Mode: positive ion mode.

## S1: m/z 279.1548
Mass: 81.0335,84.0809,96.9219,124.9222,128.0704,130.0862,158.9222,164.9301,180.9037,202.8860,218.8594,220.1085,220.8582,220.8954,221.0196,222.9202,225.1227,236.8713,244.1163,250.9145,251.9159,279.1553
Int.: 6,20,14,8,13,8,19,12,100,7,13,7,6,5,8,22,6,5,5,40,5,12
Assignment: Ion C11H23N2O6+, likely [M+H]+ of C11H22N2O6; structure open. Some main peaks are unassigned, so the spectrum may be mixed. tR 0.3 min.

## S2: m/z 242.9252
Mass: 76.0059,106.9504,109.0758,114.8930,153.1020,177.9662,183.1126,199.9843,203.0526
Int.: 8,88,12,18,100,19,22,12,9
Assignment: Likely inorganic or metal-containing ion. A better scan would help confirm this. Confidence 0.78. tR 0.3 min.

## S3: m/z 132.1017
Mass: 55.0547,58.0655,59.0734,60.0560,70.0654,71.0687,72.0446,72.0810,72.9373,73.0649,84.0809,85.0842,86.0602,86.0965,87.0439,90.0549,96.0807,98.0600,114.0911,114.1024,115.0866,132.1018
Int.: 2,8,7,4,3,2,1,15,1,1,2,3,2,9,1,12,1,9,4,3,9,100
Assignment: Ion C6H14NO2+, likely [M+H]+ of C6H13NO2; structure open. Confidence 0.80. tR 0.3 min.
Peak formulas, by exact mass: 132.1018 = C6H14NO2+ (precursor) | 114.0911 = C6H12NO+ (H2O lost) | 98.0600 = C5H8NO+ (CH6O lost) | 96.0807 = C6H10N+ (2 H2O lost) | 90.0549 = C3H8NO2+ (C3H6 lost) | 87.0439 = C4H7O2+ (C2H7N lost) | 86.0965 = C5H12N+ (CH2O2 lost) | 86.0602 = C4H8NO+ (C2H6O lost) | 84.0809 = C5H10N+ (CH4O2 lost) | 73.0649 = C4H9O+ (C2H5NO lost) | 72.0810 = C4H10N+ (C2H4O2 lost) | 72.0446 = C3H6NO+ (C3H8O lost) | 70.0654 = C4H8N+ (C2H6O2 lost) | 58.0655 = C3H8N+ (C3H6O2 lost) | 55.0547 = C4H7+ (C2H7NO2 lost)

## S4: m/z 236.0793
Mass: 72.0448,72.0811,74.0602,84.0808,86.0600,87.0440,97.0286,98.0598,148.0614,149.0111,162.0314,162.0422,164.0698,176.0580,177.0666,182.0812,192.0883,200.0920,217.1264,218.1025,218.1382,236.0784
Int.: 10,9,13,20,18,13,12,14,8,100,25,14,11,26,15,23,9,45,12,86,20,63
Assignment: Neutral losses: C2H4O2 to 176.0580. Fragments with one fitting formula: 148.0614 C6H6N5+, 98.0598 C5H8NO+, 97.0286 C5H5O2+, 87.0440 C4H7O2+, 86.0600 C4H8NO+, 84.0808 C5H10N+, 74.0602 C3H8NO+, 72.0811 C4H10N+, 72.0448 C3H6NO+. Commonly read as 84.0808 (lysine or pipecolate immonium), though other structures fit. No formula scored well. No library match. tR 0.3 min.

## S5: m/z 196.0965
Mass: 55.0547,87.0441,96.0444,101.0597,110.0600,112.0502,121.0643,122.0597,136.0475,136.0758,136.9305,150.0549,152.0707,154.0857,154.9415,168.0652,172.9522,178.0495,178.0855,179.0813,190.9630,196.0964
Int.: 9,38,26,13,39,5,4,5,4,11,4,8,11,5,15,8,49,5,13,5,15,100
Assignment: Composition C10H14NO3+; not identified further. Confidence 0.99. tR 0.4 min.
Peak formulas, by exact mass: 196.0964 = C10H14NO3+ (precursor) | 178.0855 = C10H12NO2+ (H2O lost) | 168.0652 = C8H10NO3+ (C2H4 lost) | 154.0857 = C8H12NO2+ (C2H2O lost) | 152.0707 = C8H10NO2+ (C2H4O lost) | 150.0549 = C8H8NO2+ (C2H6O lost) | 136.0758 = C8H10NO+ (C2H4O2 lost) | 122.0597 = C7H8NO+ (C3H6O2 lost) | 121.0643 = C8H9O+ (C2H5NO2 lost) | 110.0600 = C6H8NO+ (C4H6O2 lost) | 101.0597 = C5H9O2+ (C5H5NO lost) | 96.0444 = C5H6NO+ | 87.0441 = C4H7O2+ | 55.0547 = C4H7+

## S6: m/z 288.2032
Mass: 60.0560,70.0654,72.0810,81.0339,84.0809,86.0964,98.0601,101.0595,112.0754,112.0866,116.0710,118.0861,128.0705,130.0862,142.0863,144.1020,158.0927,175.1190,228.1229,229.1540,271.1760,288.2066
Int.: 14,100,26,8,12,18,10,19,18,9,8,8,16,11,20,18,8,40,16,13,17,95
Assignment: Neutral losses: NH3 to 271.1760. Ranked ion formulas (unconfirmed): C12H26N5O3+, score 0.86. Top candidate: [M+H]+ of C12H25N5O3. Assuming C12H26N5O3+: main product ions: 271.1760 C12H23N4O3+, 229.1540 C11H21N2O3+, 175.1190 C6H15N4O2+, 158.0927 C6H12N3O2+, 144.1020 C7H14NO2+, 142.0863 C7H12NO2+, 130.0862 C6H12NO2+, 128.0705 C6H10NO2+, 118.0861 C5H12NO2+, 116.0710 C5H10NO2+, 112.0866 C5H10N3+, 112.0754 C6H10NO+, 101.0595 C5H9O2+, 98.0601 C5H8NO+, 86.0964 C5H12N+, 84.0809 C5H10N+, 81.0339 C5H5O+, 72.0810 C4H10N+, 70.0654 C4H8N+. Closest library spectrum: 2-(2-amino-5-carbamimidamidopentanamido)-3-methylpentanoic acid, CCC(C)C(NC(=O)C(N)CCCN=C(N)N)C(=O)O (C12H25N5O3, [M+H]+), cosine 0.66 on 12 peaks; too weak to name it. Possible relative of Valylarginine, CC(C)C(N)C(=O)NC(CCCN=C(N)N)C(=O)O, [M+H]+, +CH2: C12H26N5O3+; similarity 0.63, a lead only. tR 0.4 min.

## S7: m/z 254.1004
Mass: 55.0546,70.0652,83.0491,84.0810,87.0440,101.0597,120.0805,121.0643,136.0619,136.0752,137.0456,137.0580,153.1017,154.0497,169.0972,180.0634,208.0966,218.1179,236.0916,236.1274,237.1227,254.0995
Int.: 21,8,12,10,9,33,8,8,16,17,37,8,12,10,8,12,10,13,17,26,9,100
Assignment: Ion formula probably C10H17NNaO5+. This ion alone may not settle the call. Confidence 0.53. tR 0.5 min.
Peak formulas, by exact mass: 254.0995 = C10H17NNaO5+ (precursor) | 180.0634 = C7H11NNaO3+ (C3H6O2 lost) | 154.0497 = C7H8NO3+ | 137.0580 = C6H10NaO2+ | 136.0752 = C8H10NO+ | 121.0643 = C8H9O+ | 120.0805 = C8H10N+ | 101.0597 = C5H9O2+ | 87.0440 = C4H7O2+ | 84.0810 = C5H10N+ | 83.0491 = C5H7O+ | 70.0652 = C4H8N+ | 55.0546 = C4H7+

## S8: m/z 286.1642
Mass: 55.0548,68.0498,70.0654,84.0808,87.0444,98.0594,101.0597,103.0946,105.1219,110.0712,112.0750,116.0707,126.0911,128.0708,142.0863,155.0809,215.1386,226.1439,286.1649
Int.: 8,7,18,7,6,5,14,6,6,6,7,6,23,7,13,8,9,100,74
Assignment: Neutral losses: C2H4O2 to 226.1439. Ranked ion formulas (unconfirmed): C14H24NO5+, score 0.50. Assuming C14H24NO5+: main product ions: 226.1439 C12H20NO3+, 142.0863 C7H12NO2+, 128.0708 C6H10NO2+, 126.0911 C7H12NO+, 116.0707 C5H10NO2+, 112.0750 C6H10NO+, 101.0597 C5H9O2+, 98.0594 C5H8NO+, 87.0444 C4H7O2+, 84.0808 C5H10N+, 70.0654 C4H8N+, 68.0498 C4H6N+, 55.0548 C4H7+. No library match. tR 0.5 min.

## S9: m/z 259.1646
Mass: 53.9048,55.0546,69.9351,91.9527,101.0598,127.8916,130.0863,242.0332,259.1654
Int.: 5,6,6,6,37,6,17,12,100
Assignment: Ion C12H23N2O4+, likely [M+H]+ of C12H22N2O4; structure open. Class: Carboxylic acids and derivatives. Confidence 0.82. tR 0.6 min.
Peak formulas, by exact mass: 259.1654 = C12H23N2O4+ (precursor) | 130.0863 = C6H12NO2+ | 101.0598 = C5H9O2+ | 55.0546 = C4H7+

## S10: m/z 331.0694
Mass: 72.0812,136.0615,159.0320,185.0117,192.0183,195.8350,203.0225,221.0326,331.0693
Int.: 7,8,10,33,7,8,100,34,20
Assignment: Neutral losses: C6H10O4 to 185.0117. Fragments with one fitting formula: 136.0615 C5H6N5+, 72.0812 C4H10N+. No formula scored well. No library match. tR 0.7 min.

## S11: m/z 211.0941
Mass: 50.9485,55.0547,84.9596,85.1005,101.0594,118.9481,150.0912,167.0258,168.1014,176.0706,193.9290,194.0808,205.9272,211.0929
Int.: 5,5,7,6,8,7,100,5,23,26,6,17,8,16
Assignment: Fragments with one fitting formula: 101.0594 C5H9O2+. No formula scored well. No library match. tR 1.8 min.

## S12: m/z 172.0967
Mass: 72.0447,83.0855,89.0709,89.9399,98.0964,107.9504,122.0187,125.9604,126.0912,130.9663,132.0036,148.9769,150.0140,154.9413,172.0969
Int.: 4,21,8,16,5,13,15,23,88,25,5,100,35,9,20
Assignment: Ion formula probably C8H14NO3+. This spectrum alone may not be enough to confirm it. Some main peaks are unassigned, so the spectrum may be mixed. tR 1.9 min.

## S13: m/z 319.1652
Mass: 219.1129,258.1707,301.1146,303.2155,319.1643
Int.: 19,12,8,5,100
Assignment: Ion formula probably C17H23N2O4+. tR 2.2 min.

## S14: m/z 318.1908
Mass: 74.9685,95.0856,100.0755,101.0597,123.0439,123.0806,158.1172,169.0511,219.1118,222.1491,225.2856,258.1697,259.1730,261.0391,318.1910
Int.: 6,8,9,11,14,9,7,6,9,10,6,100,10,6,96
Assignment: Ion formula probably C15H28NO6+. Confidence 0.79. tR 2.2 min.
Peak formulas, by exact mass: 318.1910 = C15H28NO6+ (precursor) | 258.1697 = C13H24NO4+ (C2H4O2 lost) | 222.1491 = C13H20NO2+ (C2H8O4 lost) | 158.1172 = C8H16NO2+ | 123.0806 = C8H11O+ | 123.0439 = C7H7O2+ | 101.0597 = C5H9O2+ | 100.0755 = C5H10NO+ | 95.0856 = C7H11+

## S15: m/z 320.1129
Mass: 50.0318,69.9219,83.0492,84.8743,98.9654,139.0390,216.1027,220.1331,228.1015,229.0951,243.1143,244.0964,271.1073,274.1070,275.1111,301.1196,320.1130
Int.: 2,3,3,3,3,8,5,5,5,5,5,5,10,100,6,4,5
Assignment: Ion C16H18NO6+, likely [M+H]+ of C16H17NO6; structure open. Confidence 0.81. tR 2.5 min.
Peak formulas, by exact mass: 320.1130 = C16H18NO6+ (precursor) | 274.1070 = C15H16NO4+ (CH2O2 lost) | 244.0964 = C14H14NO3+ (C2H4O3 lost) | 228.1015 = C14H14NO2+ (C2H4O4 lost) | 220.1331 = C13H18NO2+ (C3O4 lost) | 216.1027 = C13H14NO2+ | 139.0390 = C7H7O3+

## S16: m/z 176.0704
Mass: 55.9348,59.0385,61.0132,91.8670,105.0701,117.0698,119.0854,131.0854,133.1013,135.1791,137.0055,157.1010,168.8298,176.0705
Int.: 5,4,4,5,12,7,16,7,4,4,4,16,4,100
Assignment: Ion formula probably C10H10NO2+. tR 2.6 min.

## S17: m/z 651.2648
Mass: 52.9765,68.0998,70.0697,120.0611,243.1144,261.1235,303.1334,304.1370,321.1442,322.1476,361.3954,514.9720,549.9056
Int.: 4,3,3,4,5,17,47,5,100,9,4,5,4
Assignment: Ion formula probably C33H39N4O10+. Confidence 0.64. tR 2.9 min.
Peak formulas, by exact mass: 321.1442 = C16H21N2O5+ | 303.1334 = C16H19N2O4+ | 261.1235 = C14H17N2O3+

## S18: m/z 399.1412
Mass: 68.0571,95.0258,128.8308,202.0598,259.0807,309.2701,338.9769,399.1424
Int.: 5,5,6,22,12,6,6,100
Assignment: Ion formula probably C20H24NaO7+. Confidence 0.79. tR 3.0 min.
Structure candidates for C20H24O7 [M+Na]+, most likely first: COc1cc(C(O)C(CO)Oc2ccc(C=CCO)cc2OC)ccc1O (0.10) | CC=Cc1cc(O)c(OC(C)C(O)c2cc(O)c(O)c(OC)c2)c(OC)c1 (in silico) (0.04) | not listed (0.86)
Peak formulas, by exact mass: 399.1424 = C20H24NaO7+ (precursor) | 259.0807 = C11H15O7+ | 202.0598 = C10H11NaO3+•

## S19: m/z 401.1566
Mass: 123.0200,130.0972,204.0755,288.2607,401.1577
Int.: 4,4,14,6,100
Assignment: Ion formula probably C20H26NaO7+. Confidence 0.88. tR 3.0 min.
Structure candidates for C20H26O7 [M+Na]+, most likely first: 4,7,9,9'-Tetrahydroxy-3,3'-dimethoxy-8-O-4'-neolignan, COc1cc(C(O)C(CO)Oc2ccc(CCCO)cc2OC)ccc1O (0.13) | not listed (0.87)
Peak formulas, by exact mass: 401.1577 = C20H26NaO7+ (precursor) | 204.0755 = C10H13NaO3+•

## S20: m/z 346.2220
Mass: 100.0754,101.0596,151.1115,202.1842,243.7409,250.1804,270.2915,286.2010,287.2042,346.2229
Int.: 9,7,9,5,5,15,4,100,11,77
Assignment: Ion C17H32NO6+, likely [M+H]+ of C17H31NO6; structure open. Confidence 0.76. tR 3.0 min.
Peak formulas, by exact mass: 346.2229 = C17H32NO6+ (precursor) | 286.2010 = C15H28NO4+ (C2H4O2 lost) | 250.1804 = C15H24NO2+ (C2H8O4 lost) | 151.1115 = C10H15O+ | 101.0596 = C5H9O2+ | 100.0754 = C5H10NO+

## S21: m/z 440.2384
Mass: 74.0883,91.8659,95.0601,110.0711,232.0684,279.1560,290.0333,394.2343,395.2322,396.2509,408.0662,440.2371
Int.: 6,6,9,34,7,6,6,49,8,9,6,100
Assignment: Ion C21H34N3O7+, likely [M+H]+ of C21H33N3O7; structure open. Confidence 0.81. tR 3.1 min.
Peak formulas, by exact mass: 440.2371 = C21H34N3O7+ (precursor) | 394.2343 = C20H32N3O5+ (CH2O2 lost) | 232.0684 = C8H12N2O6+• | 110.0711 = C5H8N3+ | 95.0601 = C5H7N2+

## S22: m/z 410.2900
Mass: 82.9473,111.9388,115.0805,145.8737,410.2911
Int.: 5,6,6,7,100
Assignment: Ion formula probably C23H40NO5+. A better scan would help confirm this. tR 3.5 min.

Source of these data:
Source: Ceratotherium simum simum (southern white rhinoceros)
MS platform: Q Exactive
Sex: female
Health: healthy
Material: feces
Extract: methanol-water (1:1)
Method: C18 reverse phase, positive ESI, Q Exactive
Latitude and longitude as deposited: 32.88 N, 117.23 W
Setting: zoo
Title: SD Zoo - Rhino fecal samples 2019
Tags: Rhino, fecal
Repository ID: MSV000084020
